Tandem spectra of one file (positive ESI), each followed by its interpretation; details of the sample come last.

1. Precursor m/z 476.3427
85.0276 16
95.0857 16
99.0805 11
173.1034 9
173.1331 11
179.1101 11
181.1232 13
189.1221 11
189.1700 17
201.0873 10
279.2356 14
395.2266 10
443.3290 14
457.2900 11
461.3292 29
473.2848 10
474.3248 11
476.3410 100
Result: Small ions: 95.0857 C7H11+. RT 413 s.

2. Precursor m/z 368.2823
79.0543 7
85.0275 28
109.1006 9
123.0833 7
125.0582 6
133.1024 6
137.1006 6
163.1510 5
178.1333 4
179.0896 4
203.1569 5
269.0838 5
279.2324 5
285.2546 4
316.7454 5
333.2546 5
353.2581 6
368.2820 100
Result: The ion is C21H38NO4+. This scan alone may not settle the call. RT 372 s.

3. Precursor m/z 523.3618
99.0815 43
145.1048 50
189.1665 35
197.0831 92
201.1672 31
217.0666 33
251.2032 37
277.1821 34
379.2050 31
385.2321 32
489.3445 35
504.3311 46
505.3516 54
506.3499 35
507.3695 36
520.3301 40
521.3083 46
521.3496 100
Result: Losses from the precursor: H2O to 505.3516. Best ion formula, uncertain: C30H51O7+. This scan alone may not settle the call. Much of the strong signal is not assigned to this ion. RT 358 s.

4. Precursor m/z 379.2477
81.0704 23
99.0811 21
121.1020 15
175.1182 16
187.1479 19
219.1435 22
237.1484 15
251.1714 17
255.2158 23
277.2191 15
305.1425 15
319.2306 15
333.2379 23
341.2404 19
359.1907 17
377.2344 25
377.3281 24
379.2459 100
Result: Assigned ions: 187.1479 C14H19+, 99.0811 C6H11O+, 81.0704 C6H9+. Best ion formula, uncertain: C22H35O5+. RT 351 s.

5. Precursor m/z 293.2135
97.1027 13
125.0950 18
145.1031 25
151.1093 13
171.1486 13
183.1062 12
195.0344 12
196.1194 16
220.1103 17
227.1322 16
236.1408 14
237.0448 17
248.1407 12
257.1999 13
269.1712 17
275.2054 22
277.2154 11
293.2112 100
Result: Small ions: 97.1027 C7H13+. RT 357 s.

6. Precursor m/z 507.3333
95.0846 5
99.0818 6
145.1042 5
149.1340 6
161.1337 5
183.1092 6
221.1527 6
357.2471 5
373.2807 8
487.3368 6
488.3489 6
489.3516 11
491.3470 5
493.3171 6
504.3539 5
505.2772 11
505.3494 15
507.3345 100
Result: Small ions: 149.1340 C11H17+, 99.0818 C6H11O+. RT 366 s.

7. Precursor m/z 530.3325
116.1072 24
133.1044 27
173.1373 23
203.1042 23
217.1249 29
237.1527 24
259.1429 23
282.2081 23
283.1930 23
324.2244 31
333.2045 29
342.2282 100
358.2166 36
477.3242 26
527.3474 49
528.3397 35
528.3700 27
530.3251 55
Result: No confident match or formula. RT 354 s.

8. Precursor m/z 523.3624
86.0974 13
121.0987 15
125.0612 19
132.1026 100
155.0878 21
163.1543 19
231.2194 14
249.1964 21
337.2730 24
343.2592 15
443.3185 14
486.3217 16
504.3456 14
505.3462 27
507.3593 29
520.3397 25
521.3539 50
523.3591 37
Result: Small ions: 163.1543 C6H19N4O+, 125.0612 C7H9O2+, 86.0974 C5H12N+. RT 414 s.

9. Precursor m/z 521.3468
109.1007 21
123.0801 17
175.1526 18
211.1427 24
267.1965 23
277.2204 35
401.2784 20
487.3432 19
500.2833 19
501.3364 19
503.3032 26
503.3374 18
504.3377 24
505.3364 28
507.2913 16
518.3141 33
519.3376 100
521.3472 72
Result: Losses from the precursor: H2O to 503.3374, HF to 501.3364. RT 352 s.

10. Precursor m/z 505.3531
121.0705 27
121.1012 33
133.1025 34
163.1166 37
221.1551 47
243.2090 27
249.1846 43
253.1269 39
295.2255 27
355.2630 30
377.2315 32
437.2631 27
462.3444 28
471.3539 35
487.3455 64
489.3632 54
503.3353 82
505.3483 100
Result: Losses from the precursor: H2O to 487.3455. The ion is C30H49O6+. RT 369 s.

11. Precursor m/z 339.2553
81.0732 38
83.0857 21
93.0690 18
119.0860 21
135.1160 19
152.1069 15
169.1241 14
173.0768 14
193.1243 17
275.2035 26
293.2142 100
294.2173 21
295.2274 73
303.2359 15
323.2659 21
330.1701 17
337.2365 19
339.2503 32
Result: Losses from the precursor: 2 H2O to 303.2359, C2H6O to 293.2142. Best ion formula, uncertain: C20H35O4+. This scan alone may not settle the call. Much of the strong signal is not assigned to this ion. RT 426 s.

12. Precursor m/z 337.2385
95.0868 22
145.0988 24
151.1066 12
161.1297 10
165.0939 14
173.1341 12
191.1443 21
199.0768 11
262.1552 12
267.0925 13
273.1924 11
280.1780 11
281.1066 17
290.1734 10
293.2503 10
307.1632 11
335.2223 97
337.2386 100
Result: Losses from the precursor: CO2 to 293.2503. Best ion formula, uncertain: C20H33O4+. Another ion of the same compound would help confirm this. RT 393 s.

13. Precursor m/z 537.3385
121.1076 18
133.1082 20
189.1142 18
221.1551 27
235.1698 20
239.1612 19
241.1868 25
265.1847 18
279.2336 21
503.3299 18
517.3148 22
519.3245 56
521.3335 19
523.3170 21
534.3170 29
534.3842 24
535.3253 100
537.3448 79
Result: Losses from the precursor: H2O to 519.3245. RT 364 s.

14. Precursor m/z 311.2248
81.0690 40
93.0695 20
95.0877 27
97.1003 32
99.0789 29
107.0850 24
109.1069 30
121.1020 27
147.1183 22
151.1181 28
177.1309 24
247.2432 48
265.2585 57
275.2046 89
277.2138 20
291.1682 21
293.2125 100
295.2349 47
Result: Losses from the precursor: H2O to 293.2125, 2 H2O to 275.2046. Best ion formula, uncertain: C18H31O4+. This scan alone may not settle the call. RT 347 s.

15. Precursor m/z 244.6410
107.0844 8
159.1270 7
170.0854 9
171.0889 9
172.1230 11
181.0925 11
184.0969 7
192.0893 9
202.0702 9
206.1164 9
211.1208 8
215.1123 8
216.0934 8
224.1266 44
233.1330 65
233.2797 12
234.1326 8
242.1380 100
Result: Not annotated. RT 345 s.

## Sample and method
Sample origin: Mus musculus
Instrument: maXis
Preparation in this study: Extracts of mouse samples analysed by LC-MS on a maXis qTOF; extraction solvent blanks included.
Run details: model: MUP-uPA; genotype: Cd8a knockout
Study: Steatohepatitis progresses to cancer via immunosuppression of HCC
Keywords: HCC, NAFLD, NASH
Accession: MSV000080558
